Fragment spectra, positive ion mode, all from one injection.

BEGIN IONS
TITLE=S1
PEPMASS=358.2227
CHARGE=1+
59.0496 45 C3H7O+
83.0857 41 C6H11+
99.0441 78 C5H7O2+
101.0598 39 C5H9O2+
107.0857 49 C8H11+
125.0600 40 C7H9O2+
125.0964 62 C8H13O+
143.0706 41 C7H11O3+
209.1540 48 C13H21O2+
234.1126 100
END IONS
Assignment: C18H32NO6+; most likely C18H28O6 as [M+NH4]+. No structure assigned. Retention time: 208 s.

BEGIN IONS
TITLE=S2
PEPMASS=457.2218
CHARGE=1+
59.0496 25 C3H7O+
67.0546 26 C5H7+
95.0492 100 C6H7O+
99.0441 27 C5H7O2+
107.0857 35 C8H11+
109.1014 35 C8H13+
119.0857 28 C9H11+
125.0964 27 C8H13O+
180.1020 27
227.1796 84 C17H23+
END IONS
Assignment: The ion is C26H33O7+. This scan alone may not settle the call. Retention time: 221 s.

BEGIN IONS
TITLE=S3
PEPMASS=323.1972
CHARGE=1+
93.0700 23 C7H9+
107.0857 22 C8H11+
125.0964 24 C8H13O+
135.0208 61
149.0598 31 C9H9O2+
153.1024 36 C8H13N2O+
167.0813 26 C8H11N2O2+
179.1182 100 C10H15N2O+
209.0923 56 C10H13N2O3+
246.1486 29 C15H20NO2+ (loss of C2H7NO2)
END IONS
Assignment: Ion formula probably C17H27N2O4+. This ion alone may not settle the call. Retention time: 243 s.

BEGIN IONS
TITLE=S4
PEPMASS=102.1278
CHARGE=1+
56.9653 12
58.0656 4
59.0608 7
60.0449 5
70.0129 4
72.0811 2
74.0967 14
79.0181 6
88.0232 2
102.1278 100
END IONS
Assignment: C6H16N+; most likely C6H15N as [M+H]+. No structure assigned. Retention time: 278 s.

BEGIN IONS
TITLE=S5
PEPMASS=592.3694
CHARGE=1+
97.1012 60 C7H13+
107.0859 26 C8H11+
125.0965 90 C8H13O+
171.1019 43 C9H15O3+
180.1022 100 C10H14NO2+
189.1128 46 C9H17O4+
227.1280 92 C12H19O4+
245.1387 35 C12H21O5+
303.1709 58
387.2379 55 C20H35O7+
END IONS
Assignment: The ion is C29H54NO11+. This scan alone may not settle the call. Retention time: 282 s.

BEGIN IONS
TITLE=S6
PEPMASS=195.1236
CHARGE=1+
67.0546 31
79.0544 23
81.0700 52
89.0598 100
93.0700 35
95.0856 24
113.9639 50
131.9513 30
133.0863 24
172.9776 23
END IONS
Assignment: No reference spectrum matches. No formula scored well. Fragments with one fitting formula: 133.0863 C6H13O3+, 89.0598 C4H9O2+. Possible markers: 133.0863 (polyethylene glycol unit), 89.0598 (polyethylene glycol unit). Retention time: 290 s.

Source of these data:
Organism or sample type: Homo sapiens
Mass spectrometer: Q Exactive
Study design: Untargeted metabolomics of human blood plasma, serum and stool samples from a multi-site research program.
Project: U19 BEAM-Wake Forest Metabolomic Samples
